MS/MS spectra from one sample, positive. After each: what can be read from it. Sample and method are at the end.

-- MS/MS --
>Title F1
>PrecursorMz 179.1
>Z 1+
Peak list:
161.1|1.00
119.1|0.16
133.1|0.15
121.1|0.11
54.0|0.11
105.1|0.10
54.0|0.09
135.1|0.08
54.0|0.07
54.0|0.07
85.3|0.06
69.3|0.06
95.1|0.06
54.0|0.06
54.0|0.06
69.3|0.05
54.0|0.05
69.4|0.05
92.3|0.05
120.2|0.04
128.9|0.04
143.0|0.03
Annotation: Composition C12H19O+; not identified further. This ion alone may not settle the call. Retention time: 466 s.

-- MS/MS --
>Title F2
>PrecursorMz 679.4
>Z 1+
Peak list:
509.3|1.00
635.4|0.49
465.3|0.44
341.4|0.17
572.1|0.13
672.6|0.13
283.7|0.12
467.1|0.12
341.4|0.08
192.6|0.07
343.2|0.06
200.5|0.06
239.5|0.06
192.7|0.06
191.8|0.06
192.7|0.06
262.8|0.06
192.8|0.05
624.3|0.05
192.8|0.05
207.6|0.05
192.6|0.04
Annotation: Tentative composition C36H51N6O5S+. This scan alone may not settle the call. Retention time: 541 s.

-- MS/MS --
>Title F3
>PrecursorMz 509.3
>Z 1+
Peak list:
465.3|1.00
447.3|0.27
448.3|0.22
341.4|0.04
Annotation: Ion C28H37N4O5+, likely [M+H]+ of C28H36N4O5; structure open. This scan alone may not settle the call. Retention time: 540 s.

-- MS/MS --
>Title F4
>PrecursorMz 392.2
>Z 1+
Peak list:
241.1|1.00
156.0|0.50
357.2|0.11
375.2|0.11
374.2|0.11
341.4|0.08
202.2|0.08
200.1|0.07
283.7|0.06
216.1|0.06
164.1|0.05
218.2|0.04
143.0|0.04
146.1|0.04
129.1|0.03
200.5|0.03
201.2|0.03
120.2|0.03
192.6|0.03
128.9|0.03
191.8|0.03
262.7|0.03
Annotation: [M+H]+ of C20H29N3O3S; best candidate, uncertain: CC(C)CN(CC(O)C(N)Cc1ccccc1)S(=O)(=O)c1ccc(N)cc1. This scan alone may not settle the call. Retention time: 465 s.
Chance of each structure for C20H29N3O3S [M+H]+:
  CC(C)CN(CC(O)C(N)Cc1ccccc1)S(=O)(=O)c1ccc(N)cc1: 61%
  other: 39%

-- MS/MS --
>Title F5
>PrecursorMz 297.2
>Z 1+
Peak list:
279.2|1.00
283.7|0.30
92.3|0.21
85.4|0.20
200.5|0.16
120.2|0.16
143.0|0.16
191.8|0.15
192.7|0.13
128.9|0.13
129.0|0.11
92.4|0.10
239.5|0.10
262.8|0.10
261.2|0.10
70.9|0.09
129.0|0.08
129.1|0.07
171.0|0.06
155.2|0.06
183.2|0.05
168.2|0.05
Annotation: Composition C18H33O3+; not identified further. This scan alone may not settle the call. Retention time: 551 s.

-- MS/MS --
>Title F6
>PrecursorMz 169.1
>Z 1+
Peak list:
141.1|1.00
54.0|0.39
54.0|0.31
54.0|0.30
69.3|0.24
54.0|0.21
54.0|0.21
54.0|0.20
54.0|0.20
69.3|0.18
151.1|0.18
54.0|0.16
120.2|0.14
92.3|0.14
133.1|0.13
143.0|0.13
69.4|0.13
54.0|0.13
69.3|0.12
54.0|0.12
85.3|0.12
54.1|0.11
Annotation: Composition C10H17O2+; not identified further. This scan alone may not settle the call. Retention time: 479 s.

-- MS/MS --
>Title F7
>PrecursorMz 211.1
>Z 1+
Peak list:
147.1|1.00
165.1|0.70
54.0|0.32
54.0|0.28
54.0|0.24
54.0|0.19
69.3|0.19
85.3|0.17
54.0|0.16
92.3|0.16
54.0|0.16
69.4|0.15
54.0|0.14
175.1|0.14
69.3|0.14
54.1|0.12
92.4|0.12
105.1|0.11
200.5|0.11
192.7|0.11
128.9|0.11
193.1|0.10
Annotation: Composition C12H19O3+; not identified further. This scan alone may not settle the call. Retention time: 484 s.

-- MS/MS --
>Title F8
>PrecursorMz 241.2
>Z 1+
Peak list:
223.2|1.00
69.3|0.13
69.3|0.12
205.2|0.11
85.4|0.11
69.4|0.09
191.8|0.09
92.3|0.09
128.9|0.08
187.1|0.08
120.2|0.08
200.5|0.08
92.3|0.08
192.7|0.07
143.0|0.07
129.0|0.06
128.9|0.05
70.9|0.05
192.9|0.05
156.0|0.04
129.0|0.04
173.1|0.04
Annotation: Tentative composition C14H25O3+. This ion alone may not settle the call. Retention time: 522 s.

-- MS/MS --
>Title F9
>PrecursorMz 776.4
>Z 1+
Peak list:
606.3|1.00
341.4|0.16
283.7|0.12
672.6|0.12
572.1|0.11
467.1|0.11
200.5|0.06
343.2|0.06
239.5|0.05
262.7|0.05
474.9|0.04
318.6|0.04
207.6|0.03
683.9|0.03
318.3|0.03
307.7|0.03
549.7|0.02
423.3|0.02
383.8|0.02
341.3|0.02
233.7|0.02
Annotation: Likely Cobicistat, CC(C)c1nc(CN(C)C(=O)NC(CCN2CCOCC2)C(=O)NC(CCC(Cc2ccccc2)NC(=O)OCc2cncs2)Cc2ccccc2)cs1 or a close isomer (C40H53N7O5S2, [M+H]+). This scan alone may not settle the call. Retention time: 537 s.
Chance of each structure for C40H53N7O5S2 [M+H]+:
  Cobicistat, CC(C)c1nc(CN(C)C(=O)NC(CCN2CCOCC2)C(=O)NC(CCC(Cc2ccccc2)NC(=O)OCc2cncs2)Cc2ccccc2)cs1: 45%
  CC(C)c1nc(CN(C)C(=O)NC(CCN2CCC(O)C2)C(=O)NC(CCC(Cc2ccccc2)NC(=O)OCc2cncs2)Cc2ccccc2)cs1: 3%
  other: 52%

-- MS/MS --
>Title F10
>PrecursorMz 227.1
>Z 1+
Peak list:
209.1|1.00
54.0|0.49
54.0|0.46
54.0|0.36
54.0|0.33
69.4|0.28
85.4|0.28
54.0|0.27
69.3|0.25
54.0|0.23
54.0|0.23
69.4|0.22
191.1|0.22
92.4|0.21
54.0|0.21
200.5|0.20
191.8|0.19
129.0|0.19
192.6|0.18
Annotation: Tentative composition C12H19O4+. Possibly formed in the source. Retention time: 454 s.

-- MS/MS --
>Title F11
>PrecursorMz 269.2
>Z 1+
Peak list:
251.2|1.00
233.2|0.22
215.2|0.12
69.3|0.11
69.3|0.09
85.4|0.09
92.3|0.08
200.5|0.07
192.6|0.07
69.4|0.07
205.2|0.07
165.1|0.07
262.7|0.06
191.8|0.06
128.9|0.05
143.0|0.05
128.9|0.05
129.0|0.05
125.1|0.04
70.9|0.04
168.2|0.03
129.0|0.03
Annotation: Ion C16H29O3+, likely [M+H]+ of C16H28O3; structure open. This scan alone may not settle the call. Retention time: 507 s.

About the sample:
Species: Homo sapiens
Instrument: LTQ Orbitrap
Study design: Postprandial urine metabolomics in a randomized, single-blinded, two-arm trial of bilberry (Vaccinium myrtillus) and blueberry (Vaccinium corymbosum) supplements. Urine was collected at baseline and several times after intake to follow metabolite kinetics. The data were used to test feature-based molecular networking with nutrition-specific spectral libraries.
This injection: material: urine; time: 24 h; treatment: blueberry (Vaccinium corymbosum) supplement; method: positive ionization, DDA, LTQ Orbitrap
Data set: FBMN Bilberry Blueberry Intervention Human Trial Urine
Tags: Metabolomics, Clinical trial, Human Urine, High Resolution LC-MS
